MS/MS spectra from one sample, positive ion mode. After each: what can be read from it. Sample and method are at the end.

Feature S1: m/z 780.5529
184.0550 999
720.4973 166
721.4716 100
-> Best ion formula, uncertain: C44H79NO8P+. Some main peaks are unassigned, so the spectrum may be mixed. RT 17.3 min.

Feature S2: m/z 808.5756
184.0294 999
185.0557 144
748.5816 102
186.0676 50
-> Best ion formula, uncertain: C46H81NO8P+. What was isolated is the M+2 isotope of that ion. RT 17.4 min.

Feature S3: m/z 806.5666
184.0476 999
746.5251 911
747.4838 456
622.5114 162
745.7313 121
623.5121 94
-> Best ion formula, uncertain: C46H81NO8P+. RT 17.5 min.

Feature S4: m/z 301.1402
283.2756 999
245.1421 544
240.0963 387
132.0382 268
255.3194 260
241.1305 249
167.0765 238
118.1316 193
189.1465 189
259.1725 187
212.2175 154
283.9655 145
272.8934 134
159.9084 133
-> Best ion formula, uncertain: C16H22NaO4+. A better scan would help confirm this. RT 17.6 min.

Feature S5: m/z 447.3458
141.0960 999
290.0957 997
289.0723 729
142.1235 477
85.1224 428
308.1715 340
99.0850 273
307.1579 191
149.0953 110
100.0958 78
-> Best ion formula, uncertain: C28H47O4+. Some main peaks are unassigned, so the spectrum may be mixed. RT 17.8 min.

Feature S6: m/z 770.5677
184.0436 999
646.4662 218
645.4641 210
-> Best ion formula, uncertain: C43H81NO8P+. RT 17.9 min.

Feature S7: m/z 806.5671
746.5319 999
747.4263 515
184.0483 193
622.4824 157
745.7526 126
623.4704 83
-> Best ion formula, uncertain: C46H81NO8P+. A better scan would help confirm this. RT 18.4 min.

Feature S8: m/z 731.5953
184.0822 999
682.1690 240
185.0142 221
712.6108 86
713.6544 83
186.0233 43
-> Best ion formula, uncertain: C41H82N2O6P+. What was isolated is the M+2 isotope of that ion. RT 18.4 min.

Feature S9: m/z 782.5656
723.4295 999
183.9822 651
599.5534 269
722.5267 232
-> Best ion formula, uncertain: C44H81NO8P+. Some main peaks are unassigned, so the spectrum may be mixed. RT 18.8 min.

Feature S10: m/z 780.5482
597.4846 999
721.4769 640 C39H71NaO8P+ (C3H9N lost)
146.9817 556 C2H5NaO4P+
780.5502 394 precursor
575.5031 315
184.0733 125
-> Likely formula C42H80NO8P ([M+Na]+, ion C42H80NNaO8P+). Class: Glycerophospholipids. RT 18.9 min.

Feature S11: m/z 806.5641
623.5011 999
747.4930 568 C41H73NaO8P+ (C3H9N lost)
146.9818 497 C2H5NaO4P+
806.5666 340 precursor
601.5190 280
184.0733 60
-> Likely the lipid PC 36:3 (C44H82NO8P, [M+Na]+). RT 18.9 min.

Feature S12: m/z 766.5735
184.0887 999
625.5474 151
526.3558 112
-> Best ion formula, uncertain: C44H81NO7P+. Class: Glycerophospholipids. A better scan would help confirm this. RT 19.4 min.

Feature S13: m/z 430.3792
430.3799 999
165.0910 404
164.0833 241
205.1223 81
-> Formula candidates: C25H53NO2P+ (score 0.16, explains 95%). RT 19.6 min.

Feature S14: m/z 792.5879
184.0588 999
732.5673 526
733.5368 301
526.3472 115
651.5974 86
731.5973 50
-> Best ion formula, uncertain: C46H83NO7P+. RT 19.7 min.

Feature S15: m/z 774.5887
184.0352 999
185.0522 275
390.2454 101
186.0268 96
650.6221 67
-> Best ion formula, uncertain: C46H80NO8+. A better scan would help confirm this. RT 19.8 min.

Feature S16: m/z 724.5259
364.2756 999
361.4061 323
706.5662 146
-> Likely the lipid PE 36:3 (C41H76NO8P, [M+H-H2O]+). RT 19.9 min.

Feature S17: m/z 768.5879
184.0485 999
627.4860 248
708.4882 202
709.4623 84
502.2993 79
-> Best ion formula, uncertain: C44H83NO7P+. A better scan would help confirm this. RT 20.0 min.

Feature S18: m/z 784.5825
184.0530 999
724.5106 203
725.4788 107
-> Tentatively the lipid PC 36:3 (C44H82NO8P, [M+H]+). A better scan would help confirm this. RT 20.0 min.

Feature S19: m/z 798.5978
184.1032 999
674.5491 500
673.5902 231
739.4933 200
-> Best ion formula, uncertain: C45H85NO8P+. A better scan would help confirm this. Some main peaks are unassigned, so the spectrum may be mixed. RT 20.0 min.

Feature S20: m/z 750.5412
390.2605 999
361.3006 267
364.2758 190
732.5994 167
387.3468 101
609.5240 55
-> The ion is C43H77NO7P+. A better scan would help confirm this. RT 20.1 min.

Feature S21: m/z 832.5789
649.5166 999
146.9814 434 C2H5NaO4P+
773.5034 152
627.5343 72
341.3069 54
-> The ion is C46H84NNaO8P+. Class: Glycerophospholipids. RT 20.5 min.

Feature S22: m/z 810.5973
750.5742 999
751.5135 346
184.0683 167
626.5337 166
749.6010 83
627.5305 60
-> Best ion formula, uncertain: C46H85NO8P+. A better scan would help confirm this. RT 20.8 min.

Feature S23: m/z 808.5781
146.9817 999 C2H5NaO4P+
625.5161 930
603.5344 501
184.0733 313
749.5086 209 C41H75NaO8P+ (C3H9N lost)
465.2372 71 C23H39NaO6P+
626.5204 67
808.5826 67 precursor
-> The ion is C44H84NNaO8P+. Class: Glycerophospholipids. RT 20.8 min.

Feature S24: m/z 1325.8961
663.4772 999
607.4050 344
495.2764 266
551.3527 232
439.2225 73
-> Best ion formula, uncertain: C84H127O8P2+. Another ion of the same compound would help confirm this. Some main peaks are unassigned, so the spectrum may be mixed. RT 20.9 min.

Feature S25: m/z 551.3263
495.2659 999 C30H40O4P+ (C4H8 lost)
439.2032 847 C26H32O4P+
496.2690 814
440.2065 530
383.1407 291 C22H24O4P+
384.1443 137
327.0780 42 C18H16O4P+
-> Likely formula C34H47O4P ([M+H]+, ion C34H48O4P+). A better scan would help confirm this. RT 20.9 min.
Chance of each structure for C34H47O4P [M+H]+: bis(2,4-ditert-butylphenyl) phenyl phosphate, CC(C)(C)c1ccc(OP(=O)(Oc2ccccc2)Oc2ccc(C(C)(C)C)cc2C(C)(C)C)c(C(C)(C)C)c1, p=0.17; something else, p=0.83

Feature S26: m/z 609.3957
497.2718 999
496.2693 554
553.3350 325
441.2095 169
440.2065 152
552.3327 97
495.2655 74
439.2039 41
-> Best ion formula, uncertain: C38H56O4P+. What was isolated is the M+2 isotope of that ion. RT 21.0 min.

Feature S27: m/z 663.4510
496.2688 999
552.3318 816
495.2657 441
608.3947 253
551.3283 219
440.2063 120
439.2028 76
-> Likely Tris(2,4-di-tert-butylphenyl)phosphate, CC(C)(C)c1ccc(OP(=O)(Oc2ccc(C(C)(C)C)cc2C(C)(C)C)Oc2ccc(C(C)(C)C)cc2C(C)(C)C)c(C(C)(C)C)c1 (C42H63O4P, [M+H]+). RT 21.0 min.

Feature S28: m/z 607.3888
495.2651 999 C30H40O4P+
551.3282 261 C34H48O4P+ (C4H8 lost)
439.2028 237 C26H32O4P+
-> Likely formula C38H55O4P ([M+H]+, ion C38H56O4P+). Class: Organic phosphoric acids and derivatives. RT 21.0 min.
Chance of each structure for C38H55O4P [M+H]+: CC(C)(C)c1ccc(OP(=O)(Oc2ccc(C(C)(C)C)cc2C(C)(C)C)Oc2ccc(C(C)(C)C)cc2C(C)(C)C)cc1 (in silico), p=0.16; (2-tert-butylphenyl) bis(2,4-ditert-butylphenyl) phosphate, CC(C)(C)c1ccc(OP(=O)(Oc2ccccc2C(C)(C)C)Oc2ccc(C(C)(C)C)cc2C(C)(C)C)c(C(C)(C)C)c1, p=0.04; something else, p=0.80

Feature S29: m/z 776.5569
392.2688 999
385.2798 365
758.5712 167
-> Best ion formula, uncertain: C45H79NO7P+. Class: Glycerophospholipids. A better scan would help confirm this. RT 21.3 min.

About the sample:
Organism or sample type: Homo sapiens
Preparation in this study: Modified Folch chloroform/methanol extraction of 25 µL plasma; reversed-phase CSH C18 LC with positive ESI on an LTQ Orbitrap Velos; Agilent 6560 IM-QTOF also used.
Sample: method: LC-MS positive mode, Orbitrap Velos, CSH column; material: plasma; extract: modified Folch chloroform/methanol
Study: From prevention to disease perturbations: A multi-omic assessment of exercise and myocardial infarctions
